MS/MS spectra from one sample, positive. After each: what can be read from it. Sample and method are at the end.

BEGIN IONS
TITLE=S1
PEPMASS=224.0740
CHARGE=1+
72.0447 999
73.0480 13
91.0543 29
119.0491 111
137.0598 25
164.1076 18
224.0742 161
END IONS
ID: Tentative composition C11H14NO2S+. tR 3.8 min.
Fragment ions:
  72.0447 C3H6NO+ (C8H8OS lost)
  119.0491 C8H7O+ (C3H7NOS lost)
  224.0742 C11H14NO2S+ (precursor)

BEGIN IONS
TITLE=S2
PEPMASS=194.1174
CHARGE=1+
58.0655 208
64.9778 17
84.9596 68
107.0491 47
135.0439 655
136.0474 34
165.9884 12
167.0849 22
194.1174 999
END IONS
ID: [M]+ of C11H16NO2; best candidate, uncertain: (4-carboxyphenyl)methyl-trimethylazanium, C[N+](C)(C)Cc1ccc(C(=O)O)cc1. tR 4.3 min.
Chance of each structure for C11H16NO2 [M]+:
  (4-carboxyphenyl)methyl-trimethylazanium, C[N+](C)(C)Cc1ccc(C(=O)O)cc1: 0.57
  (3-carboxyphenyl)methyl-trimethylazanium, C[N+](C)(C)Cc1cccc(C(=O)O)c1: 0.06
  none of these: 0.37
Fragment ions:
  58.0655 C3H8N+ (C8H8O2 lost)
  107.0491 C7H7O+ (C4H9NO lost)
  135.0439 C8H7O2+ (C3H9N lost)
  194.1174 C11H16NO2+ (precursor)

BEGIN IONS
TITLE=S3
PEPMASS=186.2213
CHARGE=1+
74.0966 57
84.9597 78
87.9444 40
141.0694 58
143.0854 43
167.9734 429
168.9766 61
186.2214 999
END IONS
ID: Tentative composition C12H28N+. tR 3.9 min.

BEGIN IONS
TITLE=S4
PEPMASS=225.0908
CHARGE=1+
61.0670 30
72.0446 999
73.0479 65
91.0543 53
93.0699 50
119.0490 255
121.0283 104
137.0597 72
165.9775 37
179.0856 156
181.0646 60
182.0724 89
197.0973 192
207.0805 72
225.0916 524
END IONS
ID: C15H13O2+; most likely C15H12O2 as [M+H]+. No structure assigned. tR 3.7 min.

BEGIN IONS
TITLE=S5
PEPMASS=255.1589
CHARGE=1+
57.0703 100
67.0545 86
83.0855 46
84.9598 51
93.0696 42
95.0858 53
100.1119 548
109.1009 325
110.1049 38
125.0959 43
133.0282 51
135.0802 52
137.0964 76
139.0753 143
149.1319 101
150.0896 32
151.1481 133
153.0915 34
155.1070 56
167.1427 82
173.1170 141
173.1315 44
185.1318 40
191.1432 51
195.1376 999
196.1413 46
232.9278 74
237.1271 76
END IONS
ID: C14H23O4+; most likely C14H22O4 as [M+H]+. No structure assigned. tR 4.7 min.
Fragment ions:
  57.0703 C4H9+ (C10H14O4 lost)
  67.0545 C5H7+ (C9H16O4 lost)
  83.0855 C6H11+ (C8H12O4 lost)
  93.0696 C7H9+ (C7H14O4 lost)
  95.0858 C7H11+ (C7H12O4 lost)
  109.1009 C8H13+ (C6H10O4 lost)
  125.0959 C8H13O+ (C6H10O3 lost)
  133.0282 C8H5O2+ (C6H18O2 lost)
  135.0802 C9H11O+ (C5H12O3 lost)
  137.0964 C9H13O+ (C5H10O3 lost)
  139.0753 C8H11O2+ (C6H12O2 lost)
  149.1319 C11H17+ (C3H6O4 lost)
  151.1481 C11H19+ (C3H4O4 lost)
  155.1070 C9H15O2+ (C5H8O2 lost)
  167.1427 C11H19O+ (C3H4O3 lost)
  173.1170 C9H17O3+ (C5H6O lost)
  173.1315 C13H17+ (CH6O4 lost)
  191.1432 C13H19O+ (CH2O2 + H2O lost)
  195.1376 C12H19O2+ (C2H4O2 lost)

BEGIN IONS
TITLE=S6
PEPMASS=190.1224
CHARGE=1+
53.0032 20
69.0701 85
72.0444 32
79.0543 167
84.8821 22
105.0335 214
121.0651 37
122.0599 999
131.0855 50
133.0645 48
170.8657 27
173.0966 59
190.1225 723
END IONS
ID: [M+H]+ of C12H15NO; best candidate, uncertain: N-cyclopentylbenzamide, O=C(NC1CCCC1)c1ccccc1. Likely class: Benzene and substituted derivatives. tR 4.1 min.
Chance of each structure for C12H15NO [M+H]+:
  N-cyclopentylbenzamide, O=C(NC1CCCC1)c1ccccc1: 0.64
  none of these: 0.36
Fragment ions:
  69.0701 C5H9+ (C7H7NO lost)
  79.0543 C6H7+ (C6H9NO lost)
  105.0335 C7H5O+ (C5H11N lost)
  122.0599 C7H8NO+ (C5H8 lost)
  131.0855 C10H11+ (C2H5NO lost)
  133.0645 C9H9O+ (C3H7N lost)
  173.0966 C12H13O+ (NH3 lost)
  190.1225 C12H16NO+ (precursor)

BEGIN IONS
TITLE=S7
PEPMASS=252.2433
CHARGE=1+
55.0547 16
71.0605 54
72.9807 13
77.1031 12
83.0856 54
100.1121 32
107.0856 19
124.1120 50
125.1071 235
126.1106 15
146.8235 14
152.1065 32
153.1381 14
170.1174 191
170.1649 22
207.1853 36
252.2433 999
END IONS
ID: C15H30N3+; most likely C15H29N3 as [M+H]+. No structure assigned. tR 4.4 min.
Chance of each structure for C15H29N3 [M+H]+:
  2,3-dicyclohexyl-1,1-dimethylguanidine, CN(C)C(=NC1CCCCC1)NC1CCCCC1: 0.21
  none of these: 0.79
Fragment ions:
  55.0547 C4H7+ (C11H23N3 lost)
  71.0605 C3H7N2+ (C12H23N lost)
  83.0856 C6H11+ (C9H19N3 lost)
  100.1121 C6H14N+ (C9H16N2 lost)
  107.0856 C8H11+ (C7H19N3 lost)
  124.1120 C8H14N+ (C7H16N2 lost)
  125.1071 C7H13N2+ (C8H17N lost)
  153.1381 C9H17N2+ (C6H13N lost)
  170.1649 C9H20N3+ (C6H10 lost)
  207.1853 C13H23N2+ (C2H7N lost)
  252.2433 C15H30N3+ (precursor)

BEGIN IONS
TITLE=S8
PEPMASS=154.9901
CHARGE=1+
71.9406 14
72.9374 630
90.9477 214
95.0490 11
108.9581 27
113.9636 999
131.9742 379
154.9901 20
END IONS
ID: Reads as inorganic or metal-containing ion. tR 3.4 min.

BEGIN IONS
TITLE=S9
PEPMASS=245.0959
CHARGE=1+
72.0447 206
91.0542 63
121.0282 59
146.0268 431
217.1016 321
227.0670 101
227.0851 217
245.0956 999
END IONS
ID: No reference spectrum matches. No formula scored well. Precursor loses H2O to 227.0851, CO to 217.1016. Fragments with one fitting formula: 91.0542 C7H7+, 72.0447 C3H6NO+. tR 3.8 min.

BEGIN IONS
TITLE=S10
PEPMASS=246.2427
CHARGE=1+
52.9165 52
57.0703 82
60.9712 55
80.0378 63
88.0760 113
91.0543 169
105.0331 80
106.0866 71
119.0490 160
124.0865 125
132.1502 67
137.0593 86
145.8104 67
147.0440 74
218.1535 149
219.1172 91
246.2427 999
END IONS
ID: Tentative composition C14H32NO2+. tR 4.4 min.

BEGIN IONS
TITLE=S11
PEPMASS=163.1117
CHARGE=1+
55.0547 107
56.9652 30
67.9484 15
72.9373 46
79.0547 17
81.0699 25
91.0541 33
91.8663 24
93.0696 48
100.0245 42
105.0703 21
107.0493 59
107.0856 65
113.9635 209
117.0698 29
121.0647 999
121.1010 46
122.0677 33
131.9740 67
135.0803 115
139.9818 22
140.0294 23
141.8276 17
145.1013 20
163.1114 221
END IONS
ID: C11H15O+; most likely C11H14O as [M+H]+. No structure assigned. tR 4.7 min.
Fragment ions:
  55.0547 C4H7+ (C7H8O lost)
  93.0696 C7H9+ (C4H6O lost)
  107.0493 C7H7O+ (C4H8 lost)
  107.0856 C8H11+ (C3H4O lost)
  121.0647 C8H9O+ (C3H6 lost)
  121.1010 C9H13+ (C2H2O lost)
  135.0803 C9H11O+ (C2H4 lost)
  163.1114 C11H15O+ (precursor)

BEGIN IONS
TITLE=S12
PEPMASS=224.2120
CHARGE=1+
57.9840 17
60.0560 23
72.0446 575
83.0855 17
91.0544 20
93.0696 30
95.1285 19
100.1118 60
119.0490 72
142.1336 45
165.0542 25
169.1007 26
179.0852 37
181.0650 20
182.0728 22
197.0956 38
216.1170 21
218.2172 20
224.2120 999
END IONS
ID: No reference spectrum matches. No formula scored well. Fragments with one fitting formula: 142.1336 C7H16N3+, 100.1118 C6H14N+, 93.0696 C7H9+. tR 3.8 min.

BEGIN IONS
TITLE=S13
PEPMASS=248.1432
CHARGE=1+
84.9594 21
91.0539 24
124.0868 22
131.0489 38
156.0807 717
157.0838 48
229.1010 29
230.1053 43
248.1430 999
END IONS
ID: Tentative composition C18H18N+. tR 4.5 min.
Fragment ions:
  156.0807 C11H10N+ (C7H8 lost)
  248.1430 C18H18N+ (precursor)

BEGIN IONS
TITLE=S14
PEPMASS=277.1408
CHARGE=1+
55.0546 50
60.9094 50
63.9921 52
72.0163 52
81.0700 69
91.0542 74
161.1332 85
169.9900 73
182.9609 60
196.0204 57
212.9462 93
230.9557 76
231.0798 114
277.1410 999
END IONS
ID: The ion is C14H22NaO4+. This ion alone may not settle the call. tR 4.7 min.

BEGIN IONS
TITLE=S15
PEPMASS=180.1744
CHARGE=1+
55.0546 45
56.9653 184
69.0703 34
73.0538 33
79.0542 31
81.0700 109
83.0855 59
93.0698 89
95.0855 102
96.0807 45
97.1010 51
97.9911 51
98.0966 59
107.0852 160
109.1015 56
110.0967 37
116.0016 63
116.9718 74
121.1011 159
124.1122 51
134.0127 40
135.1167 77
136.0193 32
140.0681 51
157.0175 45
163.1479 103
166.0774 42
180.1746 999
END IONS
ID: C12H22N+; most likely C12H21N as [M+H]+. No structure assigned. tR 4.3 min.
Fragment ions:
  55.0546 C4H7+ (C8H15N lost)
  69.0703 C5H9+ (C7H13N lost)
  79.0542 C6H7+ (C6H15N lost)
  81.0700 C6H9+ (C6H13N lost)
  83.0855 C6H11+ (C6H11N lost)
  93.0698 C7H9+ (C5H13N lost)
  95.0855 C7H11+ (C5H11N lost)
  96.0807 C6H10N+ (C6H12 lost)
  97.1010 C7H13+ (C5H9N lost)
  98.0966 C6H12N+ (C6H10 lost)
  107.0852 C8H11+ (C4H11N lost)
  109.1015 C8H13+ (C4H9N lost)
  110.0967 C7H12N+ (C5H10 lost)
  121.1011 C9H13+ (C3H9N lost)
  124.1122 C8H14N+ (C4H8 lost)
  135.1167 C10H15+ (C2H7N lost)
  163.1479 C12H19+ (NH3 lost)
  180.1746 C12H22N+ (precursor)

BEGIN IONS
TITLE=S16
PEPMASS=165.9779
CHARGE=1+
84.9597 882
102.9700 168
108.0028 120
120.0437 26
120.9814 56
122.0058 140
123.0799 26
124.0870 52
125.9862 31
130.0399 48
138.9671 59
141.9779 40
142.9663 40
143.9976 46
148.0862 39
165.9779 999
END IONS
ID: Reads as inorganic or metal-containing ion. tR 3.7 min.

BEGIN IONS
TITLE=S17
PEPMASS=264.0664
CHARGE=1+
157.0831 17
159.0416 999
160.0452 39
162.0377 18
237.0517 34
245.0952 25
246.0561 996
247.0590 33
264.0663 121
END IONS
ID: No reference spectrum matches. Formula candidates: C11H15NNaO3S+ (score 0.18, explains 71%). Precursor loses H2O to 246.0561. tR 3.8 min.

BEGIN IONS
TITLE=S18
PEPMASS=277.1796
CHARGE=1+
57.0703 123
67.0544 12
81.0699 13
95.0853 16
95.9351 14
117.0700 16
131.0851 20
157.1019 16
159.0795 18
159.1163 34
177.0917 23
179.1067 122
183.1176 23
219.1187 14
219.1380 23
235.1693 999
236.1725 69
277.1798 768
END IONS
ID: Tentatively (2,6-ditert-butyl-4-formylphenyl) acetate, CC(=O)Oc1c(C(C)(C)C)cc(C=O)cc1C(C)(C)C or a related isomer (C17H24O3, [M+H]+). tR 5.0 min.
Chance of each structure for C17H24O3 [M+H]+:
  (2,6-ditert-butyl-4-formylphenyl) acetate, CC(=O)Oc1c(C(C)(C)C)cc(C=O)cc1C(C)(C)C: 0.38
  (2,4-ditert-butyl-6-formylphenyl) acetate, CC(=O)Oc1c(C=O)cc(C(C)(C)C)cc1C(C)(C)C: 0.05
  (3,6-ditert-butyl-2-formylphenyl) acetate, CC(=O)Oc1c(C(C)(C)C)ccc(C(C)(C)C)c1C=O: 0.03
  CC(=O)OC=C1C=C(C(C)(C)C)C(=O)C(C(C)(C)C)=C1: 0.03
  none of these: 0.51
Fragment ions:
  57.0703 C4H9+
  179.1067 C11H15O2+ (C6H10O lost)
  235.1693 C15H23O2+ (C2H2O lost)
  277.1798 C17H25O3+ (precursor)

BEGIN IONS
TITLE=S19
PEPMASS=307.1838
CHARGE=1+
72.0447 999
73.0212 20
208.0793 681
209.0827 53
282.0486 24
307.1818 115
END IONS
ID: Tentative composition C17H27N2OS+. A better scan would help confirm this. tR 3.8 min.
Chance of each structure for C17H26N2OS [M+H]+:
  CN(CCNC(=O)C(S)Cc1ccccc1)C1CCCC1: 0.11
  CCC1CCc2c(sc(N)c2C(=O)NC2CCCCC2)C1: 0.04
  none of these: 0.85
Fragment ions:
  72.0447 C3H6NO+
  208.0793 C11H14NOS+ (C6H13N lost)
  307.1818 C17H27N2OS+ (precursor)

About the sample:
Species: Marinobacter
Acquired on: Q Exactive
Preparation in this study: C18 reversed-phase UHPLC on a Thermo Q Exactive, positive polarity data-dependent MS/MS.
Data set: Bacterial inhibitory zone exp 20190118
Repository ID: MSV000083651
